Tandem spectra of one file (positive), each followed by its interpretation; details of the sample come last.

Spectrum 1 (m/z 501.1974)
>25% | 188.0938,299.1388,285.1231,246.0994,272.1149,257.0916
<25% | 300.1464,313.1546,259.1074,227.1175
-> Candidate ion formulas, none certain: C24H29N4O8+ (score 0.11, explains 100%). Eluted at 11.6 min.

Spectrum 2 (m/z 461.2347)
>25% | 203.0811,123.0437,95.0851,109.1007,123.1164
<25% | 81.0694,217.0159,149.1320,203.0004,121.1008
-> By mass alone: 149.1320 C11H17+, 123.1164 C9H15+, 123.0437 C7H7O2+, 121.1008 C9H13+, 109.1007 C8H13+, 95.0851 C7H11+, 81.0694 C6H9+. Eluted at 11.8 min.

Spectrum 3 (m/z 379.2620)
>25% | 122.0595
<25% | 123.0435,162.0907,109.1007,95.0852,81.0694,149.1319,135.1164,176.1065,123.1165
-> Ion formula C26H35O2+; adduct and structure open. Another ion of the same compound would help confirm this. Much of the strong signal is not assigned to this ion. Eluted at 11.9 min.

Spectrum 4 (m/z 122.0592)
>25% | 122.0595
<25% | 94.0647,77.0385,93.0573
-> Likely formula C7H7NO ([M+H]+, ion C7H8NO+). Eluted at 12.0 min.
Annotated peaks: 122.0595 C7H8NO+ (precursor) | 94.0647 C6H8N+ | 93.0573 C6H7N+• | 77.0385 C6H5+

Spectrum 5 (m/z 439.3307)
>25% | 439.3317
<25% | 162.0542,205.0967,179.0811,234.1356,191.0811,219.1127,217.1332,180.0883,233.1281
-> Best ion formula, uncertain: C28H43N2O2+. Another ion of the same compound would help confirm this. Eluted at 12.1 min.
Annotated peaks: 439.3317 C28H43N2O2+ (precursor) | 234.1356 C13H18N2O2+• | 233.1281 C13H17N2O2+ | 219.1127 C12H15N2O2+ | 217.1332 C13H17N2O+ | 205.0967 C11H13N2O2+ | 191.0811 C10H11N2O2+ | 180.0883 C9H12N2O2+• | 179.0811 C9H11N2O2+ | 162.0542 C9H8NO2+

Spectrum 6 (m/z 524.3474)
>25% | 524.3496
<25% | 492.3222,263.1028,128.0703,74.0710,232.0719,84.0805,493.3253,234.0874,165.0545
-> Neutral losses: CH4O to 492.3222. By mass alone: 128.0703 C6H10NO2+, 84.0805 C5H10N+, 74.0710 C2H8N3+. Often a marker: 84.0805 (lysine or pipecolate immonium); isomers are possible. Candidate ion formulas, none certain: C31H46N3O4+ (score 0.19, explains 70%). Eluted at 12.1 min.

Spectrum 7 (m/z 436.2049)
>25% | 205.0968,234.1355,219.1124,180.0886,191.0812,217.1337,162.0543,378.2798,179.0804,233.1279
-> Candidate ion formulas, none certain: C25H30N3O2S+ (score 0.83, explains 87%). Top candidate: [M+H]+ of C25H29N3O2S. Under C25H30N3O2S+: assigned ions: 233.1279 C13H17N2O2+, 219.1124 C12H15N2O2+, 217.1337 C13H17N2O+, 205.0968 C11H13N2O2+, 191.0812 C10H11N2O2+, 179.0804 C9H11N2O2+, 162.0543 C9H8NO2+. Eluted at 12.2 min.

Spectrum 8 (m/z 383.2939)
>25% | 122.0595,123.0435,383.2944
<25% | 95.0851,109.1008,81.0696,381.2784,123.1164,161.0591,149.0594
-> Ion formula C26H39O2+; adduct and structure open. Eluted at 12.3 min.
Annotated peaks: 383.2944 C26H39O2+ (precursor) | 161.0591 C10H9O2+ | 149.0594 C9H9O2+ | 123.1164 C9H15+ | 123.0435 C7H7O2+ | 109.1008 C8H13+ | 95.0851 C7H11+ | 81.0696 C6H9+

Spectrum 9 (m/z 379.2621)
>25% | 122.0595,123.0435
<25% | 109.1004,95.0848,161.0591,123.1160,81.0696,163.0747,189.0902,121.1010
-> Ion formula C26H35O2+; adduct and structure open. Another ion of the same compound would help confirm this. Eluted at 12.3 min.
Annotated peaks: 189.0902 C12H13O2+ | 163.0747 C10H11O2+ | 161.0591 C10H9O2+ | 123.1160 C9H15+ | 123.0435 C7H7O2+ | 121.1010 C9H13+ | 109.1004 C8H13+ | 95.0848 C7H11+ | 81.0696 C6H9+

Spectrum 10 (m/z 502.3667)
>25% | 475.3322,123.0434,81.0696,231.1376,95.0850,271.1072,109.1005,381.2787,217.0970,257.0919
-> By mass alone: 109.1005 C8H13+, 95.0850 C7H11+, 81.0696 C6H9+. Eluted at 12.3 min.

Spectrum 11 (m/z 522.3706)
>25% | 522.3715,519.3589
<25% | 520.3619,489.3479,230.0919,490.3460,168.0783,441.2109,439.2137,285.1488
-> No confident match or formula. Eluted at 12.4 min.

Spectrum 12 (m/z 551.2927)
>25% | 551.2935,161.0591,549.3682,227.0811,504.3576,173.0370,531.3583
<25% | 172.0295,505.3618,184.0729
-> Not annotated. Eluted at 12.5 min.

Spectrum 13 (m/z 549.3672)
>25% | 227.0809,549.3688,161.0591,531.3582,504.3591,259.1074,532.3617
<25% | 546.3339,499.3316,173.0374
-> Unknown. Eluted at 12.5 min.

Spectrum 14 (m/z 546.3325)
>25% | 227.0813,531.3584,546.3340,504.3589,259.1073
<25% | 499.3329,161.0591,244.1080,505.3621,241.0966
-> No confident match or formula. Eluted at 12.5 min.

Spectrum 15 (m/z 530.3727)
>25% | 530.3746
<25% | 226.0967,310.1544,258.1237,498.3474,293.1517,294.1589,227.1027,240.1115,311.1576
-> Neutral losses: CH4O to 498.3474. Eluted at 12.6 min.

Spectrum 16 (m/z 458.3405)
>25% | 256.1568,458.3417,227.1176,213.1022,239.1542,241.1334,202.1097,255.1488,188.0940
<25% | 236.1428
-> Unassigned. Eluted at 12.7 min.

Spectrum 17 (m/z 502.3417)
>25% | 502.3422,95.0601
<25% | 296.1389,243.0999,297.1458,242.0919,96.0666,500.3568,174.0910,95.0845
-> Best ion formula, uncertain: C32H44N3O2+. Eluted at 12.7 min.
Annotated peaks: 502.3422 C32H44N3O2+ (precursor) | 297.1458 C17H19N3O2+• | 296.1389 C17H18N3O2+ | 243.0999 C13H13N3O2+• | 242.0919 C13H12N3O2+ | 174.0910 C11H12NO+ | 95.0845 C7H11+ | 95.0601 C5H7N2+

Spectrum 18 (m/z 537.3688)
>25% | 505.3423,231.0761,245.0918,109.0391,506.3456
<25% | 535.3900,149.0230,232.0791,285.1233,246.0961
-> Neutral losses: CH4O to 505.3423. By mass alone: 109.0391 C5H5N2O+. Eluted at 12.8 min.

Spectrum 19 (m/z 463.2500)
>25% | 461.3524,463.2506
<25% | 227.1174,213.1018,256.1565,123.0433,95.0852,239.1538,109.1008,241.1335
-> Likely formula C26H38O5S ([M+H]+, ion C26H39O5S+). Much of the strong signal is not assigned to this ion. Eluted at 12.9 min.

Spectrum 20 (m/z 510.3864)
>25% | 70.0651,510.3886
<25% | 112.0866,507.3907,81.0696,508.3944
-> By mass alone: 112.0866 C5H10N3+, 81.0696 C6H9+, 70.0651 C4H8N+. Often a marker: 70.0651 (proline immonium); isomers are possible. Eluted at 13.0 min.

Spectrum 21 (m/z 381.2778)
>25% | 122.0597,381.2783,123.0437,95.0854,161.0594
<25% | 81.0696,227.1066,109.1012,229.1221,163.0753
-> Ion formula C26H37O2+; adduct and structure open. Eluted at 13.2 min.
Annotated peaks: 381.2783 C26H37O2+ (precursor) | 229.1221 C15H17O2+ | 227.1066 C15H15O2+ | 163.0753 C10H11O2+ | 161.0594 C10H9O2+ | 123.0437 C7H7O2+ | 109.1012 C8H13+ | 95.0854 C7H11+ | 81.0696 C6H9+

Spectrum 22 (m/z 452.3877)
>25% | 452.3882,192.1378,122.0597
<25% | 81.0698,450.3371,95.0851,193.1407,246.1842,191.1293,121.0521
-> Candidate ion formulas, none certain: C31H50NO+ (score 0.78, explains 82%). Top candidate: [M+H]+ of C31H49NO. Under C31H50NO+: peaks explained: 246.1842 C16H24NO+, 192.1378 C12H18NO+, 122.0597 C7H8NO+, 95.0851 C7H11+, 81.0698 C6H9+. Eluted at 13.2 min.

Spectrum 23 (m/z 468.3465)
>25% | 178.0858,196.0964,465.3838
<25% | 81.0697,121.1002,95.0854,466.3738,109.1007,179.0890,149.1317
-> Best ion formula, uncertain: C30H46NO3+. Eluted at 13.2 min.
Annotated peaks: 196.0964 C10H14NO3+ | 178.0858 C10H12NO2+ | 149.1317 C11H17+ | 121.1002 C9H13+ | 109.1007 C8H13+ | 95.0854 C7H11+ | 81.0697 C6H9+

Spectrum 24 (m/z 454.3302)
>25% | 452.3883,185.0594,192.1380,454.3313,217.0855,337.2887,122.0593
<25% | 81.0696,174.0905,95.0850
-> Best ion formula, uncertain: C29H44NO3+. Eluted at 13.3 min.
Annotated peaks: 454.3313 C29H44NO3+ (precursor) | 337.2887 C25H37+ | 217.0855 C13H13O3+ | 192.1380 C12H18NO+ | 185.0594 C12H9O2+ | 174.0905 C11H12NO+ | 122.0593 C7H8NO+ | 95.0850 C7H11+ | 81.0696 C6H9+

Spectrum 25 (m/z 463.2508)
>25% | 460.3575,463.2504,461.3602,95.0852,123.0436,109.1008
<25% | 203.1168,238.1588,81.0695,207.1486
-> Ion formula C26H39O5S+; adduct and structure open. A better scan would help confirm this. Eluted at 13.4 min.

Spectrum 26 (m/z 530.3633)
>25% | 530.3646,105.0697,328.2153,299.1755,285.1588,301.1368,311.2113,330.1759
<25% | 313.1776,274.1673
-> By mass alone: 105.0697 C8H9+. Eluted at 13.4 min.

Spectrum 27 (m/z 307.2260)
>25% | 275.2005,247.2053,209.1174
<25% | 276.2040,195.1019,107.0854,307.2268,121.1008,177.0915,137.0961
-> Likely formula C19H30O3 ([M+H]+, ion C19H31O3+). Eluted at 13.5 min.
Annotated peaks: 307.2268 C19H31O3+ (precursor) | 275.2005 C18H27O2+ | 247.2053 C17H27O+ | 209.1174 C12H17O3+ | 195.1019 C11H15O3+ | 177.0915 C11H13O2+ | 137.0961 C9H13O+ | 121.1008 C9H13+ | 107.0854 C8H11+

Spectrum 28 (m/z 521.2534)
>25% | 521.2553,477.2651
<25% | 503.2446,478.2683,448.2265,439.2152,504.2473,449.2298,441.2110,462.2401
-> Likely formula C32H32N4O3 ([M+H]+, ion C32H33N4O3+). Eluted at 13.5 min.
Annotated peaks: 521.2553 C32H33N4O3+ (precursor) | 503.2446 C32H31N4O2+ | 477.2651 C31H33N4O+ | 448.2265 C31H30NO2+

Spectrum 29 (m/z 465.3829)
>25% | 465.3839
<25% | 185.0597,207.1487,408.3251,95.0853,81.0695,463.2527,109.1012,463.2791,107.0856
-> By mass alone: 109.1012 C8H13+, 107.0856 C8H11+, 95.0853 C7H11+, 81.0695 C6H9+. Eluted at 13.5 min.

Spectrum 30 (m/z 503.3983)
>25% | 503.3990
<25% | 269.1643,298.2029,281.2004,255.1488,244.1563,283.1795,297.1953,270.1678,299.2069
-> Best ion formula, uncertain: C34H51N2O+. Eluted at 13.5 min.
Annotated peaks: 503.3990 C34H51N2O+ (precursor) | 298.2029 C19H26N2O+• | 297.1953 C19H25N2O+ | 283.1795 C18H23N2O+ | 281.2004 C19H25N2+ | 269.1643 C17H21N2O+ | 255.1488 C16H19N2O+ | 244.1563 C15H20N2O+•

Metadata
Sample origin: Ircinia (sponge)
Preparation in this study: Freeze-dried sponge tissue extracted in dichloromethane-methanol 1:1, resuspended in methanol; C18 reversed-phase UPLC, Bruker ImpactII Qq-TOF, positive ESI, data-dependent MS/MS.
Extract: dichloromethane-methanol (1:1)
Method: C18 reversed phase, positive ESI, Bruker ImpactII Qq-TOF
Material: frozen sponge tissue
Setting: Solomon Islands
Study: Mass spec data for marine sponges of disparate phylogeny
